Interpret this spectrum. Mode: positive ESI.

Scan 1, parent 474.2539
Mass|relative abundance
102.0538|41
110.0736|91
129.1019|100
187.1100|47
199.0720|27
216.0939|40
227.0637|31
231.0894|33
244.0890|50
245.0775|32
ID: Low-mass fragments fit 102.0538 C4H8NO2+. No formula scored well. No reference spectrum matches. Eluted at 3.3 min.

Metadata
Organism: Homo sapiens
Acquired on: maXis
Study design: Sputum from cystic fibrosis patients was cultured at different pH values (5 to 8.5) to see how pH changes the sputum metabolome. Each patient sample is compared across the pH series, with uncultured sputum and a control series (Con) also included.
This injection: material: cystic fibrosis sputum; treatment: uncultured sputum; clinical group: cystic fibrosis
Title: WinCF pH Experiment Dec 2015
